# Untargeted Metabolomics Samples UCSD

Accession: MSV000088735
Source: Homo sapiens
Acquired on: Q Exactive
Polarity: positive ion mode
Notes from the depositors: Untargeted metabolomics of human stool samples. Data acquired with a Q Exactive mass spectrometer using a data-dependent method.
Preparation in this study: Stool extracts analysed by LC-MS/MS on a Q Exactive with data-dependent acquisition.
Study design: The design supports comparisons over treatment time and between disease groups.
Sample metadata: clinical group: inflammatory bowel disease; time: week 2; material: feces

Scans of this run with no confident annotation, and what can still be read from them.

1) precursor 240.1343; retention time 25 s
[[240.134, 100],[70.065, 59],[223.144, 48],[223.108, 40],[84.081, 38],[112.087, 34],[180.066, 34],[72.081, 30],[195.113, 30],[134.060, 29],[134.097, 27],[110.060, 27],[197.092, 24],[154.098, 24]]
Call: Tentative composition C11H18N3O3+.
Peak assignments: 70.065 = C4H8N+; 72.081 = C4H10N+; 84.081 = C5H10N+; 110.060 = C6H8NO+; 112.087 = C5H10N3+; 134.060 = C8H8NO+; 134.097 = C9H12N+; 154.098 = C7H12N3O+; 180.066 = C9H10NO3+; 195.113 = C10H15N2O2+; 197.092 = C9H13N2O3+; 223.108 = C11H15N2O3+; 240.134 = C11H18N3O3+ precursor

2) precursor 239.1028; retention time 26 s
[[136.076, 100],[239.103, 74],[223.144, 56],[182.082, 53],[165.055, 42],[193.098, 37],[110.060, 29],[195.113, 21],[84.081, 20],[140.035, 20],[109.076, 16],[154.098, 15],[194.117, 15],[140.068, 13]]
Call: Tentatively Gly-Tyr, NCC(=O)NC(Cc1ccc(O)cc1)C(=O)O or a related isomer (C11H14N2O4, [M+H]+). Likely class: Carboxylic acids and derivatives.
Ranked candidates for C11H14N2O4 [M+H]+: Gly-Tyr, NCC(=O)NC(Cc1ccc(O)cc1)C(=O)O 63%; not listed 37%
Peak assignments: 84.081 = C5H10N+; 109.076 = C6H9N2+; 110.060 = C6H8NO+; 136.076 = C8H10NO+; 140.035 = C6H6NO3+; 165.055 = C9H9O3+; 182.082 = C9H12NO3+; 193.098 = C10H13N2O2+; 195.113 = C10H15N2O2+; 239.103 = C11H15N2O4+ precursor

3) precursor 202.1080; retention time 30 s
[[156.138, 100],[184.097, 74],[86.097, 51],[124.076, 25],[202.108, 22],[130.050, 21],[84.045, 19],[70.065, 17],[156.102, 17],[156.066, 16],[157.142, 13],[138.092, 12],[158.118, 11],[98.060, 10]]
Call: Ion formula C9H16NO4+; adduct and structure open.
Peak assignments: 70.065 = C4H8N+; 84.045 = C4H6NO+; 86.097 = C5H12N+; 98.060 = C5H8NO+; 124.076 = C7H10NO+; 130.050 = C5H8NO3+; 138.092 = C8H12NO+; 156.066 = C7H10NO3+; 156.102 = C8H14NO2+; 158.118 = C8H16NO2+; 184.097 = C9H14NO3+; 202.108 = C9H16NO4+ precursor
